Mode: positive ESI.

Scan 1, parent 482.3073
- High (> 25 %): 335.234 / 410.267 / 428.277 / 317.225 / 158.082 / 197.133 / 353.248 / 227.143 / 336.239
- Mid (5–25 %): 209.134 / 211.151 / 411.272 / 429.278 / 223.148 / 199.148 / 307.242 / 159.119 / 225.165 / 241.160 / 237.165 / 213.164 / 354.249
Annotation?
Likely formula C26H43NO7 ([M+H]+, ion C26H44NO7+). Likely class: Steroids and steroid derivatives. Estimated probability 0.98. Observed at 4.3 min.
Fragment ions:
m/z 158.082 C7H12NO3+
m/z 197.133 C15H17+
m/z 199.148 C15H19+
m/z 213.164 C16H21+
m/z 223.148 C17H19+
m/z 225.165 C17H21+
m/z 227.143 C16H19O+
m/z 237.165 C18H21+
m/z 241.160 C17H21O+
m/z 307.242 C23H31+
m/z 317.225 C24H29+
m/z 353.248 C24H33O2+
m/z 410.267 C26H36NO3+
m/z 428.277 C26H38NO4+
Ranked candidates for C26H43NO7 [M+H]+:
6% CC(CCC(=O)NCC(=O)O)C1CCC2C3C(O)CC4C(O)C(O)CCC4(C)C3CC(O)C12C
5% CC(CCC(=O)NCC(=O)O)C1CCC2C3C(O)C(O)C4CC(O)CCC4(C)C3CC(O)C12C (in silico)
3% CC(CCC(=O)NCC(=O)O)C1CCC2C3C(O)CC4CC(O)CC(O)C4(C)C3CC(O)C12C (in silico)
86% something else

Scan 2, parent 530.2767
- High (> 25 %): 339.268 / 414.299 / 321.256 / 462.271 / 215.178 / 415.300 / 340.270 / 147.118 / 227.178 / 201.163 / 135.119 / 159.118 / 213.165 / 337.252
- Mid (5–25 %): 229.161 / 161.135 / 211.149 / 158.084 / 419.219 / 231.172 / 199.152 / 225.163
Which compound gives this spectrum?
[M+H]+ of C26H43NO8S; best candidate, uncertain: glycodeoxycholic acid 3-sulfate, CC(CCC(=O)NCC(=O)O)C1CCC2C3CCC4CC(OS(=O)(=O)O)CCC4(C)C3CC(O)C12C. Likely class: Steroids and steroid derivatives. Estimated probability 0.54. Observed at 4.4 min.
Fragment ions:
m/z 147.118 C11H15+
m/z 159.118 C12H15+
m/z 161.135 C9H21S+
m/z 199.152 C12H23S+
m/z 201.163 C15H21+
m/z 211.149 C16H19+
m/z 213.165 C16H21+
m/z 215.178 C16H23+
m/z 225.163 C17H21+
m/z 227.178 C17H23+
m/z 321.256 C24H33+
m/z 337.252 C24H33O+
m/z 339.268 C24H35O+
Ranked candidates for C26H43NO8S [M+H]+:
54% glycodeoxycholic acid 3-sulfate, CC(CCC(=O)NCC(=O)O)C1CCC2C3CCC4CC(OS(=O)(=O)O)CCC4(C)C3CC(O)C12C
9% CC(CCC(=O)NCC(=O)O)C1CCC2C3C(O)CC4CC(OS(=O)(=O)O)CCC4(C)C3CCC12C
5% glycochenodeoxycholic acid 7-sulfate, CC(CCC(=O)NCC(=O)O)C1CCC2C3C(OS(=O)(=O)O)CC4CC(O)CCC4(C)C3CCC12C
32% something else

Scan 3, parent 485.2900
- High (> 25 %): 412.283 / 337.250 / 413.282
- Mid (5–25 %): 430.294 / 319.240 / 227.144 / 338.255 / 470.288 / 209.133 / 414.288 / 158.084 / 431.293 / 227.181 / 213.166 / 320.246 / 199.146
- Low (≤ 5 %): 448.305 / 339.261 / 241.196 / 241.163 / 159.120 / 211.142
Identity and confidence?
Composition C26H45O6S+; not identified further. A better scan would help confirm this. Estimated probability 0.96. Observed at 4.8 min.
Fragment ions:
m/z 209.133 C16H17+
m/z 213.166 C13H25S+
m/z 227.144 C16H19O+
m/z 319.240 C24H31+
m/z 337.250 C24H33O+

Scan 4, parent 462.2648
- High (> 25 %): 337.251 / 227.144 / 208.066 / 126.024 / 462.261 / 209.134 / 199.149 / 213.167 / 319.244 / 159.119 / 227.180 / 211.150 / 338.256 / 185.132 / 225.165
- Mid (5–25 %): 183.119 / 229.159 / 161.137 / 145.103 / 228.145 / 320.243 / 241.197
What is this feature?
Not annotated. Observed at 3.9 min.

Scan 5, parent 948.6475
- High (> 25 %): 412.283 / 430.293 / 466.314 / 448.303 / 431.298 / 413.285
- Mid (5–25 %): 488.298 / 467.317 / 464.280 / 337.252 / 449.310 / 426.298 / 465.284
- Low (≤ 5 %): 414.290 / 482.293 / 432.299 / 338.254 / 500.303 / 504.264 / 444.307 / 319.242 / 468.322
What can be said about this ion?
Tentative composition C52H90N3O12+. This ion alone may not settle the call. Estimated probability 0.77. Observed at 4.7 min.
Fragment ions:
m/z 337.252 C24H33O+
m/z 449.310 C23H45O8+
m/z 464.280 C29H38NO4+

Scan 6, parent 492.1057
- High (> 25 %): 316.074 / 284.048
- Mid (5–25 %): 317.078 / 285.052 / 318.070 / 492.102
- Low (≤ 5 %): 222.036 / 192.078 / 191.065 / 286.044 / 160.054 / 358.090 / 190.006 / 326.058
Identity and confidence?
Mass differences fit C6H8O6 to 316.074. Tentative formulas, best first: C21H22N3O9S+, score 0.09. Observed at 3.3 min.

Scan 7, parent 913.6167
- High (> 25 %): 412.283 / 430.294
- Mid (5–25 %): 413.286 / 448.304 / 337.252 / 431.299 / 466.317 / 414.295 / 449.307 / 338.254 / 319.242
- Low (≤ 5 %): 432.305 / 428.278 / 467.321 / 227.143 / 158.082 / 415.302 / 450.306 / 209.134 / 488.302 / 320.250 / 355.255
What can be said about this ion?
[M+H]+ of C52H84N2O11; best candidate, uncertain: CC(CCC(=O)NCC(=O)OC1CCC2(C)C(C1)CC(O)C1C2CC(O)C2(C)C(C(C)CCC(=O)NCC(=O)O)CCC12)C1CCC2C3C(O)CC4CC(O)CCC4(C)C3CC(O)C12C. Estimated probability 0.52. Observed at 4.9 min.
Fragment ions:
m/z 319.242 C24H31+
m/z 337.252 C24H33O+
m/z 412.283 C26H38NO3+
m/z 430.294 C26H40NO4+
m/z 448.304 C26H42NO5+
m/z 466.317 C26H44NO6+
Ranked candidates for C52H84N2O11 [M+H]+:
52% CC(CCC(=O)NCC(=O)OC1CCC2(C)C(C1)CC(O)C1C2CC(O)C2(C)C(C(C)CCC(=O)NCC(=O)O)CCC12)C1CCC2C3C(O)CC4CC(O)CCC4(C)C3CC(O)C12C
48% something else

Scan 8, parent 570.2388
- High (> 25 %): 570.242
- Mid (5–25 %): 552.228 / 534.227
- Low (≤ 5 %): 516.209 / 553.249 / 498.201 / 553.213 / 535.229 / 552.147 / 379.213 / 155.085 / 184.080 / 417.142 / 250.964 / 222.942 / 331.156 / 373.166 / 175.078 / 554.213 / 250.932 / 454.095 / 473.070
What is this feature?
Mass differences fit NH3 to 553.213, H2O to 552.228, 3 H2O to 516.209. Observed at 3.6 min.

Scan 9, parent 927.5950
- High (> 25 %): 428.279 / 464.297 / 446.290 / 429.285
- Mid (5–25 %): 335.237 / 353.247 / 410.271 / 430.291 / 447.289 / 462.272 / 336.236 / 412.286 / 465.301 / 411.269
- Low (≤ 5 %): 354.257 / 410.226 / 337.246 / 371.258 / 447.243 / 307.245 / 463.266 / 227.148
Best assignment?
Tentative composition C52H83N2O12+. Likely class: Steroids and steroid derivatives. Estimated probability 0.86. Observed at 4.3 min.
Fragment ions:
m/z 335.237 C24H31O+
m/z 336.236 C16H34NO6+
m/z 371.258 C24H35O3+
m/z 412.286 C26H38NO3+
m/z 428.279 C26H38NO4+
m/z 429.285 C23H41O7+
m/z 446.290 C26H40NO5+
m/z 447.289 C30H39O3+

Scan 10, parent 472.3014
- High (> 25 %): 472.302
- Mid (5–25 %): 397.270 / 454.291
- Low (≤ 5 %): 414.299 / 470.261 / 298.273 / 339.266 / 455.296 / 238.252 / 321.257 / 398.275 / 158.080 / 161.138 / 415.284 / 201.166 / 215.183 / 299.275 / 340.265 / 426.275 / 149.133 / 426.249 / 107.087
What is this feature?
[M+Na]+ of C26H43NO5; best candidate, uncertain: glycodeoxycholic acid, CC(CCC(=O)NCC(=O)O)C1CCC2C3CCC4CC(O)CCC4(C)C3CC(O)C12C. Likely class: Steroids and steroid derivatives. Estimated probability 0.60. Observed at 5.1 min.
Fragment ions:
m/z 149.133 C11H17+
m/z 158.080 C5H13NNaO3+
m/z 238.252 C16H32N+
m/z 298.273 C18H36NO2+
m/z 340.265 C23H34NO+
m/z 397.270 C24H38NaO3+
m/z 454.291 C26H41NNaO4+
m/z 472.302 precursor
Ranked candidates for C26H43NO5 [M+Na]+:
60% glycodeoxycholic acid, CC(CCC(=O)NCC(=O)O)C1CCC2C3CCC4CC(O)CCC4(C)C3CC(O)C12C
3% CC(CCC(=O)NCC(=O)O)C1CCC2C3C(O)CC4CCCCC4(C)C3CC(O)C12C (in silico)
37% something else

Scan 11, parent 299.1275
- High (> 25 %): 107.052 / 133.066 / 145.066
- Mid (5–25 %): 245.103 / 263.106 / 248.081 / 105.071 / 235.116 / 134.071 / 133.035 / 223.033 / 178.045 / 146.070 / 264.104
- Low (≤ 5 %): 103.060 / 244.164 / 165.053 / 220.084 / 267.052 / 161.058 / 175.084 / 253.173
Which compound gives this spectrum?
Composition C18H19O4+; not identified further. A better scan would help confirm this. Much of the strong signal is not assigned to this ion. Observed at 3.6 min.

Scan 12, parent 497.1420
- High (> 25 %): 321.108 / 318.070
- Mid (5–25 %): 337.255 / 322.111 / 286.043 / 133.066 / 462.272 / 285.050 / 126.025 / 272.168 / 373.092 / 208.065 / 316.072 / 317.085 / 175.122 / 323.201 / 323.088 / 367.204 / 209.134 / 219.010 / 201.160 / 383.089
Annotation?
Tentative composition C24H26NaO10+. This ion alone may not settle the call. Estimated probability 0.70. Observed at 3.7 min.
Fragment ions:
m/z 209.134 C16H17+
m/z 219.010 C5H8NaO8+
m/z 321.108 C18H18NaO4+

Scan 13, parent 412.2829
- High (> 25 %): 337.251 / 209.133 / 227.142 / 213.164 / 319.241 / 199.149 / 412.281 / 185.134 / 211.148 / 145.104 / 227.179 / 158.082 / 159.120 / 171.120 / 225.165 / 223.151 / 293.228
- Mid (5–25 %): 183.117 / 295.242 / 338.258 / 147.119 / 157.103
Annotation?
Likely formula C26H41NO5 ([M+H-2H2O]+, ion C26H38NO3+). Likely class: Steroids and steroid derivatives. Estimated probability 0.88. Observed at 4.6 min.
Fragment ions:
m/z 158.082 C7H12NO3+
m/z 183.117 C14H15+
m/z 199.149 C15H19+
m/z 209.133 C16H17+
m/z 211.148 C16H19+
m/z 213.164 C16H21+
m/z 225.165 C17H21+
m/z 227.142 C16H19O+
m/z 227.179 C17H23+
m/z 293.228 C22H29+
m/z 295.242 C22H31+
m/z 319.241 C24H31+
m/z 337.251 C24H33O+
m/z 412.281 precursor

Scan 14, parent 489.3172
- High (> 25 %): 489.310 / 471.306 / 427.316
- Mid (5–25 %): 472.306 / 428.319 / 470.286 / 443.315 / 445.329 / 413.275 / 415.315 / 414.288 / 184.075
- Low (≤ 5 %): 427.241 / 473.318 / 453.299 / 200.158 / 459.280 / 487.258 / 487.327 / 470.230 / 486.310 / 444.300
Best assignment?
Mass differences fit H2O to 471.306, CO2 to 445.329, CH2O2 to 443.315. Tentative formulas, best first: C24H45N2O8+, score 0.39. Observed at 5.2 min.

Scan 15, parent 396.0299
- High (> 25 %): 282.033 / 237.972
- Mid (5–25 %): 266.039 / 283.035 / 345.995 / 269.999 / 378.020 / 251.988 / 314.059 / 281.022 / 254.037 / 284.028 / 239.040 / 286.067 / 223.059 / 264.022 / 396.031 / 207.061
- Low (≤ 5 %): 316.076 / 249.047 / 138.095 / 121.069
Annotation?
Mass differences fit H2O to 378.020. Tentative formulas, best first: C15H14N3O6S2+, score 0.39. Observed at 3.0 min.

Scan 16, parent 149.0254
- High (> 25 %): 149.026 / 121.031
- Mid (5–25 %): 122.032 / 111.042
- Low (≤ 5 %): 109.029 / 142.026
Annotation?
Mass differences fit CO to 121.031. Tentative formulas, best first: C5H9O3S+, score 0.26. Observed at 4.9 min.

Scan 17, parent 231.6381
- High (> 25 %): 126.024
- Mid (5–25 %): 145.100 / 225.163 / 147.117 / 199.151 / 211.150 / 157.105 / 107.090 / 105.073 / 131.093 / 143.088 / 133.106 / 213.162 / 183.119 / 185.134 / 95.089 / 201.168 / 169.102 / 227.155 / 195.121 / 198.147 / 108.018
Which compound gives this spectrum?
Not annotated. Observed at 3.9 min.

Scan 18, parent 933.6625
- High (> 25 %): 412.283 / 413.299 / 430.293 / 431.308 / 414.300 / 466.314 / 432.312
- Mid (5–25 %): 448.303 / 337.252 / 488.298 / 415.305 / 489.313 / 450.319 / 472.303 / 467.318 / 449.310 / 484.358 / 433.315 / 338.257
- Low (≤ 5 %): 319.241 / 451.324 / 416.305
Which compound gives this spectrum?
Tentatively CC(CCCC(CO)C(=O)O)C1CCC2C3C(O)CC4CC(O)CCC4(C)C3CC(O)C12C or a related isomer (C27H46O6, [2M+H]+). Likely class: Steroids and steroid derivatives. This ion alone may not settle the call. Estimated probability 0.50. Observed at 5.2 min.
Fragment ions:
m/z 319.241 C24H31+
m/z 337.252 C24H33O+
m/z 489.313 C36H41O+

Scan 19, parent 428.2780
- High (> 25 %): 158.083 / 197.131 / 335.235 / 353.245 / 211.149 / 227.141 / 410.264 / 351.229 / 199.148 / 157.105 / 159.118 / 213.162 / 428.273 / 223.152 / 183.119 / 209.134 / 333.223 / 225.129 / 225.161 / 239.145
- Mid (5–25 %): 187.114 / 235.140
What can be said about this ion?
Composition C26H38NO4+; not identified further. Estimated probability 0.99. Observed at 4.4 min.
Fragment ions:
m/z 159.118 C12H15+
m/z 197.131 C15H17+
m/z 199.148 C15H19+
m/z 209.134 C16H17+
m/z 211.149 C16H19+
m/z 213.162 C16H21+
m/z 225.129 C16H17O+
m/z 227.141 C16H19O+
m/z 239.145 C17H19O+
m/z 333.223 C24H29O+
m/z 335.235 C24H31O+
m/z 351.229 C24H31O2+
m/z 353.245 C24H33O2+

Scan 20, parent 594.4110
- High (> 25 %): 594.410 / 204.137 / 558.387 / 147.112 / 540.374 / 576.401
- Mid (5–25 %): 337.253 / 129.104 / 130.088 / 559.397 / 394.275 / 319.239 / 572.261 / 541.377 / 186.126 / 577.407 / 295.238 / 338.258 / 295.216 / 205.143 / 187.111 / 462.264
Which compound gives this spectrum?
Tentatively CC(CCC(=O)NCC(=O)NC(CCCCN)C(=O)O)C1CCC2C3C(O)CC4CC(O)CCC4(C)C3CC(O)C12C or a related isomer (C32H55N3O7, [M+H]+). Estimated probability 0.54. Observed at 4.2 min.
Fragment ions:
m/z 129.104 C6H13N2O+
m/z 147.112 C6H15N2O2+
m/z 186.126 C13H16N+
m/z 187.111 C13H15O+
m/z 204.137 C13H18NO+
m/z 295.216 C20H27N2+
m/z 295.238 C17H31N2O2+
m/z 319.239 C19H31N2O2+
m/z 558.387 C32H52N3O5+
m/z 576.401 C32H54N3O6+
m/z 594.410 precursor
Ranked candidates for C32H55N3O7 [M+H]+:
54% CC(CCC(=O)NCC(=O)NC(CCCCN)C(=O)O)C1CCC2C3C(O)CC4CC(O)CCC4(C)C3CC(O)C12C
15% CC(CCC(=O)NCC(=O)NCCCCC(N)C(=O)O)C1CCC2C3C(O)CC4CC(O)CCC4(C)C3CC(O)C12C
31% something else

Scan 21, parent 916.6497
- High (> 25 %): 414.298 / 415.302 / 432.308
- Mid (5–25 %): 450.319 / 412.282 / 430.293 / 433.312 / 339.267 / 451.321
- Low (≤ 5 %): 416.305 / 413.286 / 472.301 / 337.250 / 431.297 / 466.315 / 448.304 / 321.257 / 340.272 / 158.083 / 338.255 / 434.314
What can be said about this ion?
Tentative composition C52H90N3O10+. This ion alone may not settle the call. Estimated probability 0.69. Observed at 5.2 min.

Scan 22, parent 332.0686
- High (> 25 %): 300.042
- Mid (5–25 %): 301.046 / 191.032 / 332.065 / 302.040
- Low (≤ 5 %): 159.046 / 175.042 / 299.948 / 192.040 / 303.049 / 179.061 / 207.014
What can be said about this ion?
[M+H]+ of C15H13N3O4S; best candidate, uncertain: COC(=O)Nc1nc2ccc(S(=O)(=O)c3ccccc3)cc2[nH]1. Estimated probability 0.62. Observed at 4.0 min.
Fragment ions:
m/z 300.042 C14H10N3O3S+
Ranked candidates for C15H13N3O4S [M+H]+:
62% COC(=O)Nc1nc2ccc(S(=O)(=O)c3ccccc3)cc2[nH]1
38% something else

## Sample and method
Source given for the study: animalia
MS platform: maXis
Preparation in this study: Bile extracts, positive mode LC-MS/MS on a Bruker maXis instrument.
Material: bile
Method: positive mode LC-MS/MS, maXis
Project: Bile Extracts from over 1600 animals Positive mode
Tags: Bile Acids, Animals, Bile Salts
